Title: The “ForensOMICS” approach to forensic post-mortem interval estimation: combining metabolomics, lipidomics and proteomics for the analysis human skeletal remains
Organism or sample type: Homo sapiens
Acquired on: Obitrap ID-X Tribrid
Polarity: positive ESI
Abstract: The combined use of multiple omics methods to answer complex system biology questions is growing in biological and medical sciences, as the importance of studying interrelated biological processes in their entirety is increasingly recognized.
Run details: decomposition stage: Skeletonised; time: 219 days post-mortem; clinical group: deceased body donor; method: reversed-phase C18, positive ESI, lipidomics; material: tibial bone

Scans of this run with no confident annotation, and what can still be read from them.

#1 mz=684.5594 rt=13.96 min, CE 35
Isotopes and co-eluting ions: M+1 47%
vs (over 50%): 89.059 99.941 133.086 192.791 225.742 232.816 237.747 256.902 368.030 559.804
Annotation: Likely inorganic or metal-containing ion.

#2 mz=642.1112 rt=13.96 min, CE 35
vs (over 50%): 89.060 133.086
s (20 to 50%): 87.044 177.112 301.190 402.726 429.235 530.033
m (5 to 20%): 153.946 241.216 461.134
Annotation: By mass alone: 89.060 C4H9O2+, 87.044 C4H7O2+. The spectrum may be mixed.

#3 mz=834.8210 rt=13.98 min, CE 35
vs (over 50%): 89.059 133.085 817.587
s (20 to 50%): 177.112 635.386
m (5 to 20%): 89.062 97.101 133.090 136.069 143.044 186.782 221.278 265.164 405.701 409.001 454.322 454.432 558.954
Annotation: By mass alone: 143.044 C5H7N2O3+, 97.101 C7H13+, 89.059 C4H9O2+.

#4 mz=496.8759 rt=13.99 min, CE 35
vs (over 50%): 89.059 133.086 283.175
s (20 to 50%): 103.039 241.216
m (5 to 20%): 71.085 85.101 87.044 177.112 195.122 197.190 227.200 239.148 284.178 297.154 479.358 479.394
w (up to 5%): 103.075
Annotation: By mass alone: 103.039 C4H7O3+, 89.059 C4H9O2+, 87.044 C4H7O2+, 85.101 C6H13+, 71.085 C5H11+.

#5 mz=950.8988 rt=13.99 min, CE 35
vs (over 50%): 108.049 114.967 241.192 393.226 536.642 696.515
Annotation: Best ion formula, uncertain: C60H118NO6+. What was isolated is the M+2 isotope of that ion.

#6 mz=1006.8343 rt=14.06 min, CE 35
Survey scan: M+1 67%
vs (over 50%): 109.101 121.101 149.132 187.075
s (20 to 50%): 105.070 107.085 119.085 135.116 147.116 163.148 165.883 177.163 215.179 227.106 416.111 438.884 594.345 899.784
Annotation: By mass alone: 163.148 C12H19+, 149.132 C11H17+, 147.116 C11H15+, 135.116 C10H15+, 121.101 C9H13+, 119.085 C9H11+, 109.101 C8H13+, 107.085 C8H11+, 105.070 C8H9+.

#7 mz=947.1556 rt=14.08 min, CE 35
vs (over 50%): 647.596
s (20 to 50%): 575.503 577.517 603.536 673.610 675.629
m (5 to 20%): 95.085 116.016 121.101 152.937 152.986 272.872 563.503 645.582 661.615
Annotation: By mass alone: 121.101 C9H13+, 95.085 C7H11+.

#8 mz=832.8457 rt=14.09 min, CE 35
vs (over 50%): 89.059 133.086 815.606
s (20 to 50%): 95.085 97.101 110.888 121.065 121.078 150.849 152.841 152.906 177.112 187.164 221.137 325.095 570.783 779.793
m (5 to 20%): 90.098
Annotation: By mass alone: 121.065 C8H9O+, 97.101 C7H13+, 95.085 C7H11+, 89.059 C4H9O2+. The spectrum may be mixed.

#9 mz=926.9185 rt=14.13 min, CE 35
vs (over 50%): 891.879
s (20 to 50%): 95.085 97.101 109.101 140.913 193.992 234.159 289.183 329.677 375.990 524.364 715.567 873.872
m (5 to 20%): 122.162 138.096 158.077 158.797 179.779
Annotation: Precursor loses H2O + NH3 to 891.879. By mass alone: 109.101 C8H13+, 97.101 C7H13+, 95.085 C7H11+.

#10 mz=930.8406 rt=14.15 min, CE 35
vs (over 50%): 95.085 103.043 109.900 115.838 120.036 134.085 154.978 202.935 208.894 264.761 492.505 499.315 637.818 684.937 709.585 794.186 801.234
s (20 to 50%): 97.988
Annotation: Best ion formula, uncertain: C59H110NO6+. What was isolated is the M+2 isotope of that ion.

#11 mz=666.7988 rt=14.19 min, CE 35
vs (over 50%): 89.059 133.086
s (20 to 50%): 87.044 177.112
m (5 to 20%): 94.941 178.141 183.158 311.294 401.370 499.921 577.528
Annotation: By mass alone: 89.059 C4H9O2+, 87.044 C4H7O2+.

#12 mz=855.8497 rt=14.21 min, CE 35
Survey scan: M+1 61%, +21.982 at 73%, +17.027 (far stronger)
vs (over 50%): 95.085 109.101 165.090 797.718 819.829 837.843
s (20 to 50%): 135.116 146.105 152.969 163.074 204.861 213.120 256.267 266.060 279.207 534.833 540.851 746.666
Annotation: Precursor loses 2 H2O to 819.829. By mass alone: 135.116 C10H15+, 109.101 C8H13+, 95.085 C7H11+.

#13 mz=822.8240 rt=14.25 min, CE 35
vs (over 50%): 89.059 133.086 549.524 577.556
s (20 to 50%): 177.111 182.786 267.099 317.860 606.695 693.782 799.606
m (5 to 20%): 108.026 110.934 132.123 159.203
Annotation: By mass alone: 89.059 C4H9O2+. The spectrum may be mixed.

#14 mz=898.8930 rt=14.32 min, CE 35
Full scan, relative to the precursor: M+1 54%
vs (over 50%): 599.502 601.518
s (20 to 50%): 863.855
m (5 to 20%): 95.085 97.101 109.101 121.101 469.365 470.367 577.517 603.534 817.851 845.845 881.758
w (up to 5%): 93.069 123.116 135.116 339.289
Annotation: Composition C60H116NO3+; not identified further. A better scan would help confirm this. Much of the strong signal is not assigned to this ion.

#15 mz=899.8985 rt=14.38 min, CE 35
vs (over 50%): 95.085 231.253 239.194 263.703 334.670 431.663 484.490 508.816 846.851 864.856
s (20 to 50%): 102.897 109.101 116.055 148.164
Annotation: Best ion formula, uncertain: C60H116NO3+. What was isolated is the M+1 isotope of that ion.

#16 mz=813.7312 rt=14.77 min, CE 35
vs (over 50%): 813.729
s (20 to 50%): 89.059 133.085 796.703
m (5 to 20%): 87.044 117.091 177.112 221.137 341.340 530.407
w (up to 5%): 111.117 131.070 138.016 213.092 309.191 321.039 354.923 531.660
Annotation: Precursor loses NH3 to 796.703. By mass alone: 131.070 C6H11O3+, 117.091 C6H13O2+, 111.117 C8H15+, 89.059 C4H9O2+, 87.044 C4H7O2+. The spectrum may be mixed.

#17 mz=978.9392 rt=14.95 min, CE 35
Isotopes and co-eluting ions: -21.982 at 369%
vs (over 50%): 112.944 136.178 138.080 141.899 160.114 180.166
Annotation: Best ion formula, uncertain: C62H124NO6+. Much of the strong signal is not assigned to this ion.
